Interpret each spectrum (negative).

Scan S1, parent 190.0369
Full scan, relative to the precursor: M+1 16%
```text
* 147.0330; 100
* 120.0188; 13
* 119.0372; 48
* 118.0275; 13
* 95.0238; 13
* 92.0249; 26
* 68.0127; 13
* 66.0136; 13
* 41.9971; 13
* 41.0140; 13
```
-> Ion formula probably C7H4N5O2-. Some main peaks are unassigned, so the spectrum may be mixed. tR 2.7 min.

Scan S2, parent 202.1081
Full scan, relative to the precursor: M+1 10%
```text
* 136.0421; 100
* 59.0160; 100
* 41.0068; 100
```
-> Ion formula probably C9H16NO4-. A better scan would help confirm this. Some main peaks are unassigned, so the spectrum may be mixed. tR 2.8 min.

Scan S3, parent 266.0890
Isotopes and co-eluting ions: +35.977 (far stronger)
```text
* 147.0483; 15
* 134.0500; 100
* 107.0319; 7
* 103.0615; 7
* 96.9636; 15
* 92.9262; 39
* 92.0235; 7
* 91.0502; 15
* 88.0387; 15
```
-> Ion formula C10H12N5O4-; adduct and structure open. tR 2.7 min.

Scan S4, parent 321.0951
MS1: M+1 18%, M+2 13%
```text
* 229.0966; 27
* 227.0743; 33 "C11H15O3S- (CH6N2OS lost)"
* 187.0888; 20 "C11H11N2O- (CH10O3S2 lost)"
* 181.1006; 20 "C6H17N2O2S- (C6H4O2S lost)"
* 148.0485; 59
* 148.0366; 20
* 122.0609; 20 "C7H8NO- (C5H13NO3S2 lost)"
* 100.0371; 13
* 98.0625; 20
* 46.9966; 100 "CH3S-"
```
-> [M-H]- of C12H22N2O4S2; a weak lead is CSCCC(NC(=O)C(CCSC)NC(C)=O)C(=O)O or something close to it. Class: Carboxylic acids and derivatives. (p = 0.68). tR 2.7 min.
Possible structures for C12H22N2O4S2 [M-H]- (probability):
- 0.68 CSCCC(NC(=O)C(CCSC)NC(C)=O)C(=O)O
- 0.32 not listed

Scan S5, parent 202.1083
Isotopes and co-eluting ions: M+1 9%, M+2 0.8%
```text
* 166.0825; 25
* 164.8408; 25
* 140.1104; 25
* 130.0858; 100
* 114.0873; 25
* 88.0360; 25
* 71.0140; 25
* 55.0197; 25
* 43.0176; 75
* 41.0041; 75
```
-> Ion formula C9H16NO4-; adduct and structure open. A better scan would help confirm this. tR 2.9 min.

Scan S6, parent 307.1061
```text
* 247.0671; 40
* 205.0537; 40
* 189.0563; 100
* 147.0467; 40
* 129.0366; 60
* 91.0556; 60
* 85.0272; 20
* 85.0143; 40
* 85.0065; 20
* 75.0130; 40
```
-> Low-mass fragments fit 91.0556 C7H7-. tR 2.9 min.

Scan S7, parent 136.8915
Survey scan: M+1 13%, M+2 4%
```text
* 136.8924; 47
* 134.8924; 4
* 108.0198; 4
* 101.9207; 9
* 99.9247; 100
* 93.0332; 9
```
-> Reads as inorganic or metal-containing ion. (p = 0.80). tR 2.7 min.

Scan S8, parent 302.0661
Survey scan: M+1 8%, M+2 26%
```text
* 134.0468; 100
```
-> [M+Cl]- of C10H13N5O4; probably Adenosine, Nc1ncnc2c1ncn2C1OC(CO)C(O)C1O or a near isomer. (p = 0.78). tR 2.8 min.
Possible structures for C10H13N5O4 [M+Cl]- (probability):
- 0.30 Adenosine, Nc1ncnc2c1ncn2C1OC(CO)C(O)C1O
- 0.70 not listed

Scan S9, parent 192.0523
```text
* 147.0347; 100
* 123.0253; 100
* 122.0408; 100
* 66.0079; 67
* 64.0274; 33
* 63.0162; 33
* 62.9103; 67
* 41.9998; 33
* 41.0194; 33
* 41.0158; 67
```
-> Ion formula probably C7H6N5O2-. Some main peaks are unassigned, so the spectrum may be mixed. tR 2.8 min.

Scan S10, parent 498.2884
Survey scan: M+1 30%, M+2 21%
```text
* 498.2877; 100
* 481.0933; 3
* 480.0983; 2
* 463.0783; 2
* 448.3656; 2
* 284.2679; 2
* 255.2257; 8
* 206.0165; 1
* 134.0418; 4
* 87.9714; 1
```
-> Ion formula probably C26H44NO6S-. A better scan would help confirm this. tR 2.8 min.

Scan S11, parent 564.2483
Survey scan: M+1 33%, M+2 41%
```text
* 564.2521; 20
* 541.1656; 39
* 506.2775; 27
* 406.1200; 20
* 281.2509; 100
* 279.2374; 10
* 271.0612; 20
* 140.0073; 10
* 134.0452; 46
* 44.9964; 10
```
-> Ion formula probably C26H44ClNO8P-. This ion alone may not settle the call. tR 2.8 min.

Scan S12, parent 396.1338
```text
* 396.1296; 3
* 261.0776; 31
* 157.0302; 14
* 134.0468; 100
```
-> Tentative formulas, best first: C18H23ClN3O5- 0.13. tR 2.8 min.

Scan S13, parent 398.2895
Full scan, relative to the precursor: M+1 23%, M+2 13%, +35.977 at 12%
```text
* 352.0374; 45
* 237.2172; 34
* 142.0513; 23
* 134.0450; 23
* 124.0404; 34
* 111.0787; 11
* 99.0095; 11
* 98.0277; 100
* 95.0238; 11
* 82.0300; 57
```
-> Ion formula probably C22H40NO5-. A better scan would help confirm this. Some main peaks are unassigned, so the spectrum may be mixed. tR 2.8 min.

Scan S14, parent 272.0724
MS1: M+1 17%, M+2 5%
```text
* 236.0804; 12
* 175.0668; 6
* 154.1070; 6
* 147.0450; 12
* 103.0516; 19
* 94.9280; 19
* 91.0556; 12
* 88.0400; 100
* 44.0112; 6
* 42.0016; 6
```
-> Low-mass fragments fit 91.0556 C7H7-, 88.0400 C3H6NO2-. Tentative formulas, best first: C10H14N3O4S- 0.28. tR 2.8 min.

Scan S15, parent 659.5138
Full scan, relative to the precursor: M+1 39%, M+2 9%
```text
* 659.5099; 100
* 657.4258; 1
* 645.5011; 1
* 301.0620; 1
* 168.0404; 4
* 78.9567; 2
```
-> Ion formula C36H72N2O6P-; adduct and structure open. tR 2.9 min.

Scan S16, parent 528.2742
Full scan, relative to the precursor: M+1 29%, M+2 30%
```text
* 304.2349; 7
* 303.2309; 100 "C20H31O2-"
* 261.0753; 15
* 259.2463; 8
* 242.0374; 9
* 196.0343; 5
* 157.0302; 7
* 140.0106; 5 "C2H7NO4P-"
* 134.0435; 28
* 44.9992; 12 "CHO2-"
```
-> Likely formula C26H44NO8P ([M-H]-, ion C26H43NO8P-). Class: Glycerophospholipids. (p = 0.81). tR 2.8 min.
Possible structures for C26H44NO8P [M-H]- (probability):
- 0.12 CCCCCC=CCC=CCC=CCC=CCCCC(=O)OC(COC=O)COP(=O)(O)OCCN (in silico)
- 0.06 CCCCCC=CCC=CCC=CCC=CCCCC(=O)OCC(COP(=O)(O)OCCN)OC=O (in silico)
- 0.82 not listed

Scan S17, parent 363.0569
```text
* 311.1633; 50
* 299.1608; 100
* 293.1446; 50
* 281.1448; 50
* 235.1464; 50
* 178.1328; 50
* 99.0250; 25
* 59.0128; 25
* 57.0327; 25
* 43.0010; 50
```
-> Low-mass fragments fit 59.0128 C2H3O2-. The spectrum may be mixed. tR 2.9 min.

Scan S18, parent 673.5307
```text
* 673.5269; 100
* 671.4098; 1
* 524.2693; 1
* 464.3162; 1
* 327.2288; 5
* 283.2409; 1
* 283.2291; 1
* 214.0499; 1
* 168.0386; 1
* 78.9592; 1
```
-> Ion formula probably C37H74N2O6P-. tR 2.9 min.

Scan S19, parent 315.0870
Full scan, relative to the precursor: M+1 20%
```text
* 241.0917; 10
* 227.0722; 100 "C14H11O3- (C3H4O3 lost)"
* 226.0675; 13
* 199.0796; 5
* 198.0678; 7
* 197.0586; 5
* 184.0568; 5
* 134.0549; 5
* 134.0435; 5
* 130.0890; 5
```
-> Ion formula probably C17H15O6-. A better scan would help confirm this. (p = 0.85). tR 2.7 min.

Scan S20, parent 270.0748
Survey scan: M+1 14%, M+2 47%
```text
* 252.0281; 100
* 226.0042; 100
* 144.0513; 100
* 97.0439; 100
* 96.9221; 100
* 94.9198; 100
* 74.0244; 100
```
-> Ion formula probably C9H17ClNO6-. This ion alone may not settle the call. Some main peaks are unassigned, so the spectrum may be mixed. tR 2.8 min.

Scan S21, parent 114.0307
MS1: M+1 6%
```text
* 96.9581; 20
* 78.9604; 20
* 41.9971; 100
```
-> Ion formula probably C3H4N3O2-. tR 2.9 min.

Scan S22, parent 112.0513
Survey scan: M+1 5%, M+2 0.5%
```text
* 79.9549; 14
* 68.0034; 14
* 41.9998; 14 "CNO- cyanate"
* 41.0149; 100
* 40.0052; 7
```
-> Likely Creatinine, CN1CC(=O)NC1=N (C4H7N3O, [M-H]-). Class: Carboxylic acids and derivatives. (p = 0.75). tR 2.7 min.
Possible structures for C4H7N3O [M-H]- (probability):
- 0.75 Creatinine, CN1CC(=O)NC1=N
- 0.04 2-amino-N-cyanopropanamide, CC(N)C(=O)NC#N
- 0.21 not listed

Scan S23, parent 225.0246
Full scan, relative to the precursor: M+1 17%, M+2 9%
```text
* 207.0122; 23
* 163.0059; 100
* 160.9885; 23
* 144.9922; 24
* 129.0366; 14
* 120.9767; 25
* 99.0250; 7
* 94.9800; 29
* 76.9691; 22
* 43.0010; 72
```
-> Ion formula probably C5H6N4NaO5-. This ion alone may not settle the call. Some main peaks are unassigned, so the spectrum may be mixed. tR 2.8 min.

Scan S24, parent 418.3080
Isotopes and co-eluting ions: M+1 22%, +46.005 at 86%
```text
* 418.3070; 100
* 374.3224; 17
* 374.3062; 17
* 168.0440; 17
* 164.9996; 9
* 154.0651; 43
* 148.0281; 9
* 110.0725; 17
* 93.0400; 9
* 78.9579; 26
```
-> A weak lead: FA 18:1 amide of histidine, C24H41N3O3, [M-H]-. tR 2.9 min.

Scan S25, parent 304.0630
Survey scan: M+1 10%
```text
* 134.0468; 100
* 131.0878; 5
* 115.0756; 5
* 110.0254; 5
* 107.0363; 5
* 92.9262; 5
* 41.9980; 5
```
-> [M+Cl]- of C10H13N5O4; probably Adenosine, Nc1ncnc2c1ncn2C1OC(CO)C(O)C1O or a near isomer. The selected precursor is its M+2 isotope peak. (p = 0.71). tR 2.8 min.

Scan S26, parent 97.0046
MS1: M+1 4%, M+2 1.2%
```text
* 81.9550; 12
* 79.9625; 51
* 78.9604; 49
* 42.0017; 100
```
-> Reads as inorganic or metal-containing ion. (p = 0.80). tR 3.0 min.

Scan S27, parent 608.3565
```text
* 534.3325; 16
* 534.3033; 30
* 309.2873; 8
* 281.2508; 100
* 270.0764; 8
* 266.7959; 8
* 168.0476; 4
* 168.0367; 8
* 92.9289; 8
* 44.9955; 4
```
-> Ion formula probably C29H55NO10P-. A better scan would help confirm this. tR 2.7 min.

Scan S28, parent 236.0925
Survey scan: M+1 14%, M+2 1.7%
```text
* 164.0696; 9
* 163.0022; 9
* 147.0484; 16
* 103.0530; 17
* 91.0529; 34
* 88.0400; 100 "C3H6NO2- (C9H8O2 lost)"
* 73.0316; 7
* 44.0140; 18 "CH2NO- (C11H12O3 lost)"
* 43.0176; 9 "C2H3O- (C10H11NO3 lost)"
* 41.9998; 7
```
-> Likely formula C12H15NO4 ([M-H]-, ion C12H14NO4-). A better scan would help confirm this. (p = 0.87). tR 2.8 min.
Possible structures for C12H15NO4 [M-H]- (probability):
- 0.14 N-lactoyl-phenylalanine, CC(O)C(=O)NC(Cc1ccccc1)C(=O)O
- 0.05 2-[(2-methoxyacetyl)amino]-3-phenylpropanoic acid, COCC(=O)NC(Cc1ccccc1)C(=O)O
- 0.81 not listed

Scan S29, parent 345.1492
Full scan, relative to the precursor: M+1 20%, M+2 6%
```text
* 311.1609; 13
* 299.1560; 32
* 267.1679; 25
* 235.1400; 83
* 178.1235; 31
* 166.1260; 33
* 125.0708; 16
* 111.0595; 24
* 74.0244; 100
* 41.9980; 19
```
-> Neutral losses: H2S to 311.1609. Low-mass fragments fit 74.0244 C2H4NO2-. Often a marker: 74.0244 (glycinate); isomers are possible. tR 2.9 min.

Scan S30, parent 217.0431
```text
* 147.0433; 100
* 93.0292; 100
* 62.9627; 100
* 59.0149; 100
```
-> Ion formula probably C12H10O2P-. tR 2.8 min.

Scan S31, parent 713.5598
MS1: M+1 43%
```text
* 713.5654; 6 "C40H78N2O6P- (precursor)"
* 688.5427; 6
* 687.5439; 100 "C38H76N2O6P- (C2H2 lost)"
```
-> Ion formula probably C40H78N2O6P-. This ion alone may not settle the call. (p = 0.83). tR 2.9 min.

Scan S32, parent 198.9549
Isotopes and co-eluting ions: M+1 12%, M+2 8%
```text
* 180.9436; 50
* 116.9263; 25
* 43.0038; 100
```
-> Reads as inorganic or metal-containing ion. A better scan would help confirm this. (p = 0.78). tR 2.8 min.

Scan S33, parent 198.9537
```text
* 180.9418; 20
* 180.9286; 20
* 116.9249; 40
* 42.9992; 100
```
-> Reads as inorganic or metal-containing ion. A better scan would help confirm this. (p = 0.77). tR 2.9 min.

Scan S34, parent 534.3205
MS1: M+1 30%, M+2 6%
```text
* 534.3163; 6 "C26H49NO8P- (precursor)"
* 361.1118; 6
* 309.2823; 9
* 282.2532; 9
* 281.2484; 100 "C18H33O2-"
* 224.0649; 3
* 212.8468; 3
* 168.0458; 6 "C11H6NO-"
* 130.0906; 3
* 44.9973; 15 "CHO2-"
```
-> A weak lead: PE 21:1, C26H50NO8P, [M-H]-. (p = 0.60). tR 2.7 min.

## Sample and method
Sample origin: Homo sapiens
Acquired on: ABI Sciex 6600 TripleTOF
Preparation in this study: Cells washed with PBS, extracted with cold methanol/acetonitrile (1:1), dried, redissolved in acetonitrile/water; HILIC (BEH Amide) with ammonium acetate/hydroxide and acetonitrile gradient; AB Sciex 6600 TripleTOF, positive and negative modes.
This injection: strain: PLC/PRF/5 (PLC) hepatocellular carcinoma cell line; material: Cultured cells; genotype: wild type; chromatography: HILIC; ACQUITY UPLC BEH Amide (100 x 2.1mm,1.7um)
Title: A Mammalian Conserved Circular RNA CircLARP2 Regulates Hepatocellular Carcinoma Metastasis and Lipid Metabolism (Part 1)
